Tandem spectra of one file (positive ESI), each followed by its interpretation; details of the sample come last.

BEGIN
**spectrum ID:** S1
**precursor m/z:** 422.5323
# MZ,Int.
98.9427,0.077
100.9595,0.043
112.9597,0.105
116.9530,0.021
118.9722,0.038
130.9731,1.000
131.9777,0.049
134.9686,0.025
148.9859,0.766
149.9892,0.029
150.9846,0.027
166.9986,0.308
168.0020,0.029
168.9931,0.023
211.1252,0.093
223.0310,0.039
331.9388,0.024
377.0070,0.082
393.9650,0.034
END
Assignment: Likely inorganic or metal-containing ion. Confidence 0.80. Elutes at 0.1 min.

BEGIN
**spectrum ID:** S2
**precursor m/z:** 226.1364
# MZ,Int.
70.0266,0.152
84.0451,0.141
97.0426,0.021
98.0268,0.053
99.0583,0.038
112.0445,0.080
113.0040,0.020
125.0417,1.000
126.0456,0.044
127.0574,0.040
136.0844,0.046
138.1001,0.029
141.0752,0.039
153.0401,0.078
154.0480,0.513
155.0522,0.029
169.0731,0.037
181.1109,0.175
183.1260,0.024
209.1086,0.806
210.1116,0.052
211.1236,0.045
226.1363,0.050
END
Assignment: C14H16N3+; most likely C14H15N3 as [M+H]+. No structure assigned. Some main peaks are unassigned, so the spectrum may be mixed. Elutes at 0.3 min.

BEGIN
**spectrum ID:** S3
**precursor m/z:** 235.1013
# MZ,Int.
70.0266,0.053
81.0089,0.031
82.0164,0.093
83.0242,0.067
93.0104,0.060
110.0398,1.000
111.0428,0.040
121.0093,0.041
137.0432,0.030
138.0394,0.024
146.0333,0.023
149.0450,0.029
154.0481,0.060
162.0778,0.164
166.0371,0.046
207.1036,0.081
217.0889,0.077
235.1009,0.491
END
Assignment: Not annotated. Elutes at 0.3 min.

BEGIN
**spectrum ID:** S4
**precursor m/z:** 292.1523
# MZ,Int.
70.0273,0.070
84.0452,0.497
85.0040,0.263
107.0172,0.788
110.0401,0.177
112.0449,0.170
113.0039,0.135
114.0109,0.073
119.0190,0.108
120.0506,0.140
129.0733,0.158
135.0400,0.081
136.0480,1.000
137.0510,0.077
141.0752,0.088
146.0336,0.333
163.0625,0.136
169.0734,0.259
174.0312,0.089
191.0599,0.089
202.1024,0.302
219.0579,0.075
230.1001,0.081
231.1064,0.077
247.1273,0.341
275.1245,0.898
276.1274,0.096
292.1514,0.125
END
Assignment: Neutral losses: NH3 to 275.1245. Elutes at 0.4 min.

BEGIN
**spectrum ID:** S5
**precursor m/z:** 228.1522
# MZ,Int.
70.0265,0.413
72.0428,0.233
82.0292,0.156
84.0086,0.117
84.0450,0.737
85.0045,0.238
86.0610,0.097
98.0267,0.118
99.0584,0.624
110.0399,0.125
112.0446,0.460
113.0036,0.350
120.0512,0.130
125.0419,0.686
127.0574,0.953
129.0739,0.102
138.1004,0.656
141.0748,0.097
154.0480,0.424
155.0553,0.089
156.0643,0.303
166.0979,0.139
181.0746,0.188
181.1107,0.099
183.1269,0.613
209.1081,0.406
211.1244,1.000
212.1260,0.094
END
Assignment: Neutral losses: NH3 to 211.1244. Elutes at 0.4 min.

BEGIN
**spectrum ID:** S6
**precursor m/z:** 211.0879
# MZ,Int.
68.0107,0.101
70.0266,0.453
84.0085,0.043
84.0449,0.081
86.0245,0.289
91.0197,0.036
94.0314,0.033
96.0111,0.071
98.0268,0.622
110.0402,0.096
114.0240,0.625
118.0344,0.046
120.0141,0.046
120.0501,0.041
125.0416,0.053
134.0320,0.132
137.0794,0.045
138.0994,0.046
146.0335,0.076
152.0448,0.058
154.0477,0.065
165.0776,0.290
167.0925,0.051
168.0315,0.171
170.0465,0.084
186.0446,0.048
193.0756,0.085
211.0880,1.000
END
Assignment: No annotation. Elutes at 0.5 min.

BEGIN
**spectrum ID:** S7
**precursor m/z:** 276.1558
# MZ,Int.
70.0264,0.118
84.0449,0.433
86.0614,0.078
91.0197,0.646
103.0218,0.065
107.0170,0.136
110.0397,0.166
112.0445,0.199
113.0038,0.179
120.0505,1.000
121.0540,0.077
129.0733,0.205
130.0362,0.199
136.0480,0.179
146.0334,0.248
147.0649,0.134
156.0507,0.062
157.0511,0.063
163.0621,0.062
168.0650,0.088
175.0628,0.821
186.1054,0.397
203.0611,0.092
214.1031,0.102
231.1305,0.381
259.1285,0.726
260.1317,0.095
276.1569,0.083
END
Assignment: Neutral losses: NH3 to 259.1285. Low-mass fragments fit 157.0511 C8H5N4+, 84.0449 C4H6NO+. Possible markers: 84.0449 (glutamate or glutamine fragment). Elutes at 0.5 min.

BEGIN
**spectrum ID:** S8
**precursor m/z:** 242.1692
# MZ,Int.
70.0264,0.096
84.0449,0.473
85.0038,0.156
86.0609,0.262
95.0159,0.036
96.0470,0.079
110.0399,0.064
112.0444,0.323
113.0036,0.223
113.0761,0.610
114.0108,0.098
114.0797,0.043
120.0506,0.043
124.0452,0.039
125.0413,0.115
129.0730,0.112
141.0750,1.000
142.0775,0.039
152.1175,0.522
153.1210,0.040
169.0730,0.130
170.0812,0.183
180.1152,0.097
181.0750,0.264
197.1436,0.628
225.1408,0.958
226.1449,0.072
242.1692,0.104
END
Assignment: Not annotated. Elutes at 0.6 min.

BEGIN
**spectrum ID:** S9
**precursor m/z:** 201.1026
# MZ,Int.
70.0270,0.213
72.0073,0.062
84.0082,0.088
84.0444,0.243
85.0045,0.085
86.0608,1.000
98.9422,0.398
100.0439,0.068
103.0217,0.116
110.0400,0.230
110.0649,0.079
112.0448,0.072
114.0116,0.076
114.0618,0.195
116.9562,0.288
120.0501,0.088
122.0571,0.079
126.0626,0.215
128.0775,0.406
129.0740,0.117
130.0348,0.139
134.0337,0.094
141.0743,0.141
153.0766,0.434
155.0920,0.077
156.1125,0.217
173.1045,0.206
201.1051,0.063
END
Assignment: Neutral losses: C3H9NO2 to 110.0400. Elutes at 0.6 min.

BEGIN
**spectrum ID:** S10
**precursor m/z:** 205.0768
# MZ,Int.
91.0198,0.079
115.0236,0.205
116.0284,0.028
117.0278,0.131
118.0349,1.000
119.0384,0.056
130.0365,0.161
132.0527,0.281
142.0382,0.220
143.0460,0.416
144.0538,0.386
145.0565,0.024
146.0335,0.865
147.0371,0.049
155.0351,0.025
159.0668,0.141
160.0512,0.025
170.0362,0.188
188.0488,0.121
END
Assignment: Neutral losses: NH3 to 188.0488. Elutes at 0.7 min.

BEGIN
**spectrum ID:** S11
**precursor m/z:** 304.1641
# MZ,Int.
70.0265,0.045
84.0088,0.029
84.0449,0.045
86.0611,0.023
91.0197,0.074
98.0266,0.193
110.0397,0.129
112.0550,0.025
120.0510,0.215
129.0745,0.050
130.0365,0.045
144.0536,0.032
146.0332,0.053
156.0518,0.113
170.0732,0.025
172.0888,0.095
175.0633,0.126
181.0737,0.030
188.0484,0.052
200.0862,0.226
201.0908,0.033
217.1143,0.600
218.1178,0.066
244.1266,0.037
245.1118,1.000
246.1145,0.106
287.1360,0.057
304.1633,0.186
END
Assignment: Reads as magnesium adduct ion (MgC14H29O3Cl+). A better scan would help confirm this. Confidence 0.89. Elutes at 0.8 min.

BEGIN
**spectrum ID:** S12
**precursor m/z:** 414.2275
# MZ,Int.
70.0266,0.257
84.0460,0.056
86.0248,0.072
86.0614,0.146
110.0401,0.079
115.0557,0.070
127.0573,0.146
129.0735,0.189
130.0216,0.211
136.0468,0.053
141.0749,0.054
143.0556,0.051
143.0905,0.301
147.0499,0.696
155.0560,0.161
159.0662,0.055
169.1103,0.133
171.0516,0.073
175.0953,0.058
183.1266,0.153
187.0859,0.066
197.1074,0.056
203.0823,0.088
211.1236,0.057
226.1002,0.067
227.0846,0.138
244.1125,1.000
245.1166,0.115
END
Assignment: Reads as magnesium adduct ion (MgC18H36N3O4S+). Confidence 0.63. Elutes at 1.1 min.

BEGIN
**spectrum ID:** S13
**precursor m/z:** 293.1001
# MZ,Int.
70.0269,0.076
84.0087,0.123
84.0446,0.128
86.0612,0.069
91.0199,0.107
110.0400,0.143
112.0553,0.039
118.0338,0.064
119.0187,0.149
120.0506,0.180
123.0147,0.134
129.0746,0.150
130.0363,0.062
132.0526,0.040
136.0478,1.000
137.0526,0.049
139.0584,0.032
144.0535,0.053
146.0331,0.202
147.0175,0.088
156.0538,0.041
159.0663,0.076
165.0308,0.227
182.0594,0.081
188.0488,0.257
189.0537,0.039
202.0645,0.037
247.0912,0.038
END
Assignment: Low-mass fragments fit 159.0663 C8H7N4+, 84.0446 C4H6NO+. Elutes at 1.2 min.

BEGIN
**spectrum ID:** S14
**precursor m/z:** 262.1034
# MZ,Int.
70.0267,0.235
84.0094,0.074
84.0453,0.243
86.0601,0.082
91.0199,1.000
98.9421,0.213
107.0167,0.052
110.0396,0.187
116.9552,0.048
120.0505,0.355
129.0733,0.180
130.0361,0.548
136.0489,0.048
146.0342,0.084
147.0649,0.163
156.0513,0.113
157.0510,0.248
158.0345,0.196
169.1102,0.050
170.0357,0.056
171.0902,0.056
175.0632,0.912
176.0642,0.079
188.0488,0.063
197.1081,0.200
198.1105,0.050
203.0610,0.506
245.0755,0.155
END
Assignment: Neutral losses: NH3 to 245.0755. Low-mass fragments fit 157.0510 C8H5N4+, 86.0601 C4H8NO+. Elutes at 1.2 min.

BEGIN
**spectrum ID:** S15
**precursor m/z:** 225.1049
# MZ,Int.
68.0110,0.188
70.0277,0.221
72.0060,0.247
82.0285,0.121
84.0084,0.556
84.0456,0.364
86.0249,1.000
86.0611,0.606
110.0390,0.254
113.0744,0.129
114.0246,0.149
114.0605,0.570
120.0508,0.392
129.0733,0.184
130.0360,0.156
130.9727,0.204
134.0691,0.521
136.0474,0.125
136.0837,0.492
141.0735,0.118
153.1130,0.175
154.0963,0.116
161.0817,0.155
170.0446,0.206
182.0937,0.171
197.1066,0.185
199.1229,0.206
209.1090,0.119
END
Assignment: Low-mass fragments fit 153.1130 C7H13N4+, 82.0285 C4H4NO+. Elutes at 1.2 min.

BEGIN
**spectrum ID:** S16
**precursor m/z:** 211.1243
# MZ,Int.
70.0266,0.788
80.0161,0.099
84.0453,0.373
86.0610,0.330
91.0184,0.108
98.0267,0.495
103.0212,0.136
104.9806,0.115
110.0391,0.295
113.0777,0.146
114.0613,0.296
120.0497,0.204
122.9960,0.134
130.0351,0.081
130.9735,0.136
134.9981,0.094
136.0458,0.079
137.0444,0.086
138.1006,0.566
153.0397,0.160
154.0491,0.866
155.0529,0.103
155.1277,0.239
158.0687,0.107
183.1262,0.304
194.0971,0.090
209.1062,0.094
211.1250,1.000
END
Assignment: Neutral losses: NH3 to 194.0971. Elutes at 1.2 min.

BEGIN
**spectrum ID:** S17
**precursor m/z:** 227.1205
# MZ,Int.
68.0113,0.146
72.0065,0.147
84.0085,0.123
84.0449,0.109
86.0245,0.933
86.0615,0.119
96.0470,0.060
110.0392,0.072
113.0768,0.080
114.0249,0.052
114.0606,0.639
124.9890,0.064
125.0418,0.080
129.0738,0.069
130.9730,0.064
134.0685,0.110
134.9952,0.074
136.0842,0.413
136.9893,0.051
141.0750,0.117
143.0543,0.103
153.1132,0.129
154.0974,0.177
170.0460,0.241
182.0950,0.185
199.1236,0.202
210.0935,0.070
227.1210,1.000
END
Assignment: Low-mass fragments fit 153.1132 C7H13N4+, 84.0449 C4H6NO+. Elutes at 1.3 min.

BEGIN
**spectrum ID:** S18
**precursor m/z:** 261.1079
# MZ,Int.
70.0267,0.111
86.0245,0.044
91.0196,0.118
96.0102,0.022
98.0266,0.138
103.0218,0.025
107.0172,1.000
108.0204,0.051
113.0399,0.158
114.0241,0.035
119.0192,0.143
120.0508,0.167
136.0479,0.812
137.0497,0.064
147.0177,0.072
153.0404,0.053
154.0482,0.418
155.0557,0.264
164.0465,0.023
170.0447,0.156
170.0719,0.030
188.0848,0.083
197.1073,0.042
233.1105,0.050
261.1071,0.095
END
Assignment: Neutral losses: C3H9NO2 to 170.0447. Low-mass fragments fit 170.0447 C7H8NO4+. Elutes at 1.5 min.

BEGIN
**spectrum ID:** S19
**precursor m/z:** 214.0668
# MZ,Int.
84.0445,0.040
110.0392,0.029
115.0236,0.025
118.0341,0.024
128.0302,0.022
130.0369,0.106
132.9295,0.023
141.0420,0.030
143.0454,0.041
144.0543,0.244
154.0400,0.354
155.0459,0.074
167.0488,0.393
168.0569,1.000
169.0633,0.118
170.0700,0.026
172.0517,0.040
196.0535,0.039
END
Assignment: Reads as calcium adduct ion (CaC12H14O+). Confidence 0.53. Elutes at 1.6 min.

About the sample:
Source given for the study: Skin microbe isolates
Acquired on: impact HD
Sample metadata: setting: human skin isolate; medium: TSB; extract: SPE HLB, 100% MeOH elution; material: culture extract of skin isolate
Title: Human Skin Microbiome Isolates
Keywords: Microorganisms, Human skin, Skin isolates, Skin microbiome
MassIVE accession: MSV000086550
